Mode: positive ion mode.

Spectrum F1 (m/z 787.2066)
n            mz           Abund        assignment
1            435.1061     100          C24H19O8+
2            479.0956     11           C25H19O10+
3            597.1585     29           C30H29O13+
4            641.1479     11           C31H29O15+
Interpretation: Tentative composition C37H39O19+. This scan alone may not settle the call. Confidence 0.73. Observed at 5.1 min.

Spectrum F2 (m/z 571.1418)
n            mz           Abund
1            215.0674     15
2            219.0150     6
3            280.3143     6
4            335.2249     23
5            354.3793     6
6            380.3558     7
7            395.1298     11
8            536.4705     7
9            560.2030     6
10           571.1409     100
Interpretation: Ion formula C26H28NaO13+; adduct and structure open. This scan alone may not settle the call. Observed at 5.2 min.

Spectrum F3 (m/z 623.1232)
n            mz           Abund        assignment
1            97.0285      30           C5H5O2+
2            109.0287     17           C6H5O2+
3            127.0388     100          C6H7O3+
4            151.0390     77           C8H7O3+
5            187.0595     16           C8H11O5+
6            287.0548     70           C15H11O6+
7            289.0696     37           C15H13O6+
8            315.0497     27           C16H11O7+
9            333.0600     16           C16H13O8+
10           335.2661     18
Interpretation: Tentative composition C27H27O17+. Confidence 0.71. Observed at 4.7 min.

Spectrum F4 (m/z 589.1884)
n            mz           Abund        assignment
1            219.0616     3
2            239.0289     3
3            335.2427     8
4            351.1036     16           C15H20NaO8+
5            365.1198     8            C16H22NaO8+
6            427.1375     17           C21H24NaO8+
7            474.2130     3
8            479.1827     3
9            508.2161     3
10           589.1873     100          C27H34NaO13+ (precursor)
Interpretation: Likely formula C27H34O13 ([M+Na]+, ion C27H34NaO13+). This scan alone may not settle the call. Confidence 0.90. Observed at 4.5 min.

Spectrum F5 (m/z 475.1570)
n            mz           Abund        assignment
1            165.8022     4
2            186.9623     4
3            189.0517     20           C9H10NaO3+
4            250.0806     100          C11H15NaO5+•
5            251.0883     8            C11H16NaO5+
6            475.1562     73           C22H28NaO10+ (precursor)
Interpretation: Likely formula C22H28O10 ([M+Na]+, ion C22H28NaO10+). Confidence 0.77. Observed at 4.6 min.
Candidates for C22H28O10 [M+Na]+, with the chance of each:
  COc1cc(C(=O)C(CO)Oc2c(OC)cc(CC(O)CO)cc2OC)cc(OC)c1O (in silico) (0.15)
  none of these (0.85)

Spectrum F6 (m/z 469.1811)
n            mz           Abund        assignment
1            191.0810     55           C10H11N2O2+
2            289.1174     18           C15H17N2O4+
3            307.1281     100          C15H19N2O5+
4            325.1387     87           C15H21N2O6+
5            331.1277     22           C17H19N2O5+
6            349.1386     16           C17H21N2O6+
7            397.1383     13           C21H21N2O6+
8            415.1490     25           C21H23N2O7+
9            433.1596     22           C21H25N2O8+
10           451.1705     23           C21H27N2O9+
Interpretation: Tentative composition C21H29N2O10+. Confidence 0.85. Observed at 4.5 min.

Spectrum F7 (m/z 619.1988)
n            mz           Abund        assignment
1            94.0346      6
2            103.9693     7
3            119.9196     7
4            335.2390     13           C24H31O+
5            335.2782     19
6            335.3541     10
7            381.1145     20           C16H22NaO9+
8            395.1303     19           C17H24NaO9+
9            457.1468     47           C22H26NaO9+
10           619.1991     100          C28H36NaO14+ (precursor)
Interpretation: Tentative composition C28H36NaO14+. Confidence 0.66. Observed at 4.5 min.

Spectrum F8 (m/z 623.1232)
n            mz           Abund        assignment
1            69.0342      8            C4H5O+
2            97.0286      22           C5H5O2+
3            109.0285     20           C6H5O2+
4            127.0388     86           C6H7O3+
5            151.0387     100          C8H7O3+
6            187.0595     14           C8H11O5+
7            287.0543     63           C15H11O6+
8            289.0701     24           C15H13O6+
9            315.0495     27           C16H11O7+
10           333.0589     11
Interpretation: Tentative composition C27H27O17+. Confidence 0.71. Observed at 4.8 min.

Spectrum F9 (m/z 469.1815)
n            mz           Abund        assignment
1            191.0810     63           C10H11N2O2+
2            289.1179     23           C15H17N2O4+
3            307.1280     100          C15H19N2O5+
4            325.1385     86           C15H21N2O6+
5            331.1281     18           C17H19N2O5+
6            349.1386     15           C17H21N2O6+
7            397.1390     16           C21H21N2O6+
8            415.1496     24           C21H23N2O7+
9            433.1596     24           C21H25N2O8+
10           451.1713     21           C21H27N2O9+
Interpretation: Tentative composition C21H29N2O10+. Confidence 0.85. Observed at 4.4 min.

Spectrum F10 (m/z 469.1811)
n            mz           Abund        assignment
1            191.0814     51           C10H11N2O2+
2            289.1180     18           C15H17N2O4+
3            307.1281     100          C15H19N2O5+
4            325.1392     84           C15H21N2O6+
5            331.1280     21           C17H19N2O5+
6            335.2414     21
7            397.1389     15           C21H21N2O6+
8            415.1493     28           C21H23N2O7+
9            433.1592     23           C21H25N2O8+
10           451.1714     27           C21H27N2O9+
Interpretation: Tentative composition C21H29N2O10+. Confidence 0.85. Observed at 4.5 min.

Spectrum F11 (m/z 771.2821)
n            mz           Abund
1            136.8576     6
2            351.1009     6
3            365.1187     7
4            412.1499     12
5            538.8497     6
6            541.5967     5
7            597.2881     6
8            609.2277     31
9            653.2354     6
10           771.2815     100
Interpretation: Ion formula C37H48NaO16+; adduct and structure open. This scan alone may not settle the call. Observed at 4.7 min.

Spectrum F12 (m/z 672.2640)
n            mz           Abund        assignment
1            137.0594     12           C8H9O2+
2            337.1071     18           C20H17O5+
3            363.1216     14           C22H19O5+
4            406.2001     22           C25H28NO4+
5            424.2084     20           C22H32O8+•
6            499.1619     16           C26H27O10+
7            586.2582     10
8            610.2652     16           C33H40NO10+
9            628.2736     83           C33H42NO11+
10           672.2641     100          C34H42NO13+ (precursor)
Interpretation: Tentative composition C34H42NO13+. This scan alone may not settle the call. Confidence 0.72. Observed at 4.4 min.

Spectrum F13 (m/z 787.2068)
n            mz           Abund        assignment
1            71.0496      5            C4H7O+
2            85.0287      6            C4H5O2+
3            129.0542     4            C6H9O3+
4            293.0417     3
5            311.0542     92           C17H11O6+
6            435.1053     7
7            461.0848     11           C25H17O9+
8            479.0963     100          C25H19O10+
9            641.1486     10           C31H29O15+
10           668.3989     3
Interpretation: Tentative composition C37H39O19+. This scan alone may not settle the call. Confidence 0.87. Observed at 5.0 min.
Candidates, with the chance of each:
  COc1cc(C=CC(=O)OCC2OC(Oc3c(-c4ccc(O)cc4)oc4cc(OC5OC(CO)C(O)C(O)C5O)cc(O)c4c3=O)C(O)C(O)C2O)ccc1O as [M+H]+ (0.19)
  Cyanidin 3-(6''-ferulylglucoside)-5-glucoside, COc1cc(C=CC(=O)OCC2OC(Oc3cc4c(OC5OC(CO)C(O)C(O)C5O)cc(O)cc4[o+]c3-c3ccc(O)c(O)c3)C(O)C(O)C2O)ccc1O as [M]+ (0.03)
  none of these (0.78)

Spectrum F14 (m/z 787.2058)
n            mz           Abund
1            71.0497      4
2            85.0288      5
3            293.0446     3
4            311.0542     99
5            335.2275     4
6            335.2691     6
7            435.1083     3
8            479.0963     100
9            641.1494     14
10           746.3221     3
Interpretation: Neutral losses: C6H10O4 to 641.1494. Small ions: 85.0288 C4H5O2+. Observed at 5.0 min.

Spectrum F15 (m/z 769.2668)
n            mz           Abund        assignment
1            88.9474      4
2            175.9931     5
3            328.8175     5
4            351.1045     9            C15H20NaO8+
5            410.1329     13           C21H23NaO7+•
6            559.8786     6
7            607.2129     14           C31H36NaO11+
8            769.2664     100          C37H46NaO16+ (precursor)
Interpretation: Likely formula C37H46O16 ([M+Na]+, ion C37H46NaO16+). Likely class: Lignan glycosides. This scan alone may not settle the call. Confidence 0.88. Observed at 5.1 min.

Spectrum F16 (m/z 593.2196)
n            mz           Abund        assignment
1            203.0517     7
2            234.0855     12           C11H15NaO4+•
3            324.1351     4
4            335.2207     14
5            351.1042     5            C15H20NaO8+
6            396.1388     5            C17H25NaO9+•
7            423.9049     5
8            427.0363     4
9            431.1664     9            C21H28NaO8+
10           593.2188     100          C27H38NaO13+ (precursor)
Interpretation: Tentative composition C27H38NaO13+. Confidence 0.67. Observed at 4.3 min.
Candidates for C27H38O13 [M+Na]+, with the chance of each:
  Rourinoside, COc1cc(C(OC2OC(CO)C(O)C(O)C2O)C(CO)Oc2c(OC)cc(CCCO)cc2OC)ccc1O (0.12)
  COc1cc(C(O)C(CO)Oc2c(OC)cc(CCCO)cc2OC)ccc1OC1OC(CO)C(O)C(O)C1O (0.08)
  none of these (0.80)

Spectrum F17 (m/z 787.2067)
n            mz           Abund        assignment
1            435.1064     100          C24H19O8+
2            479.0957     9            C25H19O10+
3            597.1586     26           C30H29O13+
4            641.1480     9            C31H29O15+
Interpretation: Tentative composition C37H39O19+. This scan alone may not settle the call. Confidence 0.71. Observed at 5.1 min.

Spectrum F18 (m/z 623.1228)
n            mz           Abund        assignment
1            81.0340      13           C5H5O+
2            97.0287      26           C5H5O2+
3            109.0284     25           C6H5O2+
4            127.0389     100          C6H7O3+
5            151.0386     76           C8H7O3+
6            187.0589     21
7            287.0551     65           C15H11O6+
8            289.0705     29           C15H13O6+
9            315.0504     13           C16H11O7+
10           333.0593     24           C16H13O8+
Interpretation: Tentative composition C27H27O17+. Confidence 0.71. Observed at 4.7 min.

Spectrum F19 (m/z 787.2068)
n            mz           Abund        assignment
1            335.2466     3
2            435.1064     100          C24H19O8+
3            479.0962     9            C25H19O10+
4            597.1591     25           C30H29O13+
5            641.1484     10           C31H29O15+
Interpretation: Tentative composition C37H39O19+. This scan alone may not settle the call. Confidence 0.72. Observed at 5.1 min.

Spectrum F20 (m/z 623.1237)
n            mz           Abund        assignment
1            81.0338      14           C5H5O+
2            97.0286      23           C5H5O2+
3            109.0287     36           C6H5O2+
4            127.0388     94           C6H7O3+
5            151.0386     91           C8H7O3+
6            165.0180     19           C8H5O4+
7            287.0544     100          C15H11O6+
8            289.0701     62           C15H13O6+
9            315.0498     24           C16H11O7+
10           333.0595     24           C16H13O8+
Interpretation: Tentative composition C27H27O17+. Confidence 0.71. Observed at 4.8 min.

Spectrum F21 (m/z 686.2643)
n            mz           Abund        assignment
1            149.0595     14           C9H9O2+
2            161.0591     13           C10H9O2+
3            175.0753     15           C11H11O2+
4            221.0798     22
5            273.1114     100          C16H17O4+
6            327.1212     31
7            339.1230     6            C20H19O5+
8            345.1321     21           C19H21O6+
9            437.5168     4
10           585.3055     5
Interpretation: [M+NH4]+ of C31H40O16; a weak lead is COc1cc(C2Oc3c(OC)cc(C=COC4OC(CO)C(O)C(O)C4O)cc3C2CO)ccc1OC1OC(CO)C(O)C(O)C1O or something close to it. Likely class: 2-arylbenzofuran flavonoids. Confidence 0.51. Observed at 4.9 min.
Candidates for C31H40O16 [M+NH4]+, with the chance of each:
  COc1cc(C2Oc3c(OC4OC(CO)C(O)C(O)C4O)cc(CCC=O)cc3C2CO)ccc1OC1OC(CO)C(O)C(O)C1O (in silico) (0.07)
  COc1cc(C2Oc3c(OC)cc(C=COC4OC(CO)C(O)C(O)C4O)cc3C2CO)ccc1OC1OC(CO)C(O)C(O)C1O (0.06)
  none of these (0.87)

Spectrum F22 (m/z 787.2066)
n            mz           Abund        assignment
1            435.1065     100          C24H19O8+
2            479.0962     10           C25H19O10+
3            597.1589     25           C30H29O13+
4            641.1484     11           C31H29O15+
Interpretation: Tentative composition C37H39O19+. This scan alone may not settle the call. Confidence 0.71. Observed at 5.1 min.

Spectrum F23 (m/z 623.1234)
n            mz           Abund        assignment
1            97.0286      29           C5H5O2+
2            109.0286     25           C6H5O2+
3            127.0388     100          C6H7O3+
4            145.0488     8            C6H9O4+
5            151.0386     97           C8H7O3+
6            187.0599     22           C8H11O5+
7            287.0545     68           C15H11O6+
8            289.0699     29           C15H13O6+
9            315.0484     24
10           333.0602     23           C16H13O8+
Interpretation: Tentative composition C27H27O17+. Confidence 0.71. Observed at 4.8 min.

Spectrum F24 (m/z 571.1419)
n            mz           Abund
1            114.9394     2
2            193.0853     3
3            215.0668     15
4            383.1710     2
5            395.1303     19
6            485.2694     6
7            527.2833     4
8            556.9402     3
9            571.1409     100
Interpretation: Ion formula C26H28NaO13+; adduct and structure open. This scan alone may not settle the call. Observed at 5.2 min.

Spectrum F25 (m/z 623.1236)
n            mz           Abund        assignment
1            97.0285      17           C5H5O2+
2            109.0286     43           C6H5O2+
3            127.0390     93           C6H7O3+
4            151.0388     56           C8H7O3+
5            165.0182     11           C8H5O4+
6            287.0544     100          C15H11O6+
7            289.0699     78           C15H13O6+
8            315.0483     20
9            333.0607     25           C16H13O8+
10           335.2371     16
Interpretation: Tentative composition C27H27O17+. Confidence 0.71. Observed at 4.9 min.

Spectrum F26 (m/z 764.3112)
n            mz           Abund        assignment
1            137.0595     14           C8H9O2+
2            151.0386     47           C8H7O3+
3            181.0490     9            C9H9O4+
4            191.0698     100          C11H11O3+
5            209.0801     10           C11H13O4+
6            233.0801     7            C13H13O4+
7            263.0903     27           C14H15O5+
8            327.1217     7            C19H19O5+
9            355.1182     20           C20H19O6+
10           387.1423     67           C21H23O7+
Interpretation: [M+NH4]+ of C37H46O16; a weak lead is COc1cc(C2OC(c3cc(OC)c(OC(CO)C(O)c4ccc(OC5OC(CO)C(O)C(O)C5O)c(OC)c4)c(OC)c3)C3COCC23)ccc1O or something close to it. Likely class: Lignan glycosides. Confidence 0.52. Observed at 5.0 min.

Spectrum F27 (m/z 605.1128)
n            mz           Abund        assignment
1            97.0287      4
2            127.0389     23           C6H7O3+
3            151.0383     7            C8H7O3+
4            187.0589     5
5            287.0541     100          C15H11O6+
6            315.0490     81           C16H11O7+
7            335.2083     7
8            335.2453     12
9            335.3055     6
10           517.2472     4
Interpretation: Tentative composition C27H25O16+. This scan alone may not settle the call. Confidence 0.70. Observed at 4.8 min.

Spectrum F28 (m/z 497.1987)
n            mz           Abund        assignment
1            201.0892     3            C11H14NaO2+
2            289.0521     8            C9H14NaO9+
3            411.1967     11
4            453.2085     56           C21H34NaO9+
5            497.1984     100          C22H34NaO11+ (precursor)
Interpretation: Likely formula C22H34O11 ([M+Na]+, ion C22H34NaO11+). This scan alone may not settle the call. Confidence 0.87. Observed at 4.4 min.

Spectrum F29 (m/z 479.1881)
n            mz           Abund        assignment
1            190.9790     3
2            231.1350     5            C13H20NaO2+
3            272.8034     4
4            289.0524     5            C9H14NaO9+
5            311.0551     4
6            335.2334     9
7            335.2935     4
8            393.1870     11           C19H30NaO7+
9            435.1983     42           C21H32NaO8+
10           479.1881     100          C22H32NaO10+ (precursor)
Interpretation: Likely formula C22H32O10 ([M+Na]+, ion C22H32NaO10+). This scan alone may not settle the call. Confidence 0.92. Observed at 5.1 min.
Candidates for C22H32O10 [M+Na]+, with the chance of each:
  CC1=CC(=O)CC(C)(C)C1C=CC(C)OC1OC(COC(=O)CC(=O)O)C(O)C(O)C1O (in silico) (0.14)
  none of these (0.86)

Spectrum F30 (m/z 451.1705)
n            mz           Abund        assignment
1            81.0338      30           C5H5O+
2            191.0812     100          C10H11N2O2+
3            289.1183     27           C15H17N2O4+
4            307.1277     90           C15H19N2O5+
5            325.1388     41           C15H21N2O6+
6            331.1262     29           C14H21NO8+•
7            349.1381     22           C17H21N2O6+
8            397.1385     26           C21H21N2O6+
9            415.1506     24           C21H23N2O7+
10           451.1685     38           C21H27N2O9+ (precursor)
Interpretation: Tentative composition C21H27N2O9+. Another ion of the same compound would help confirm this. Confidence 0.81. Observed at 4.5 min.

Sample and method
Species: Chamaemelum nobile
Mass spectrometer: Orbitrap Fusion
Study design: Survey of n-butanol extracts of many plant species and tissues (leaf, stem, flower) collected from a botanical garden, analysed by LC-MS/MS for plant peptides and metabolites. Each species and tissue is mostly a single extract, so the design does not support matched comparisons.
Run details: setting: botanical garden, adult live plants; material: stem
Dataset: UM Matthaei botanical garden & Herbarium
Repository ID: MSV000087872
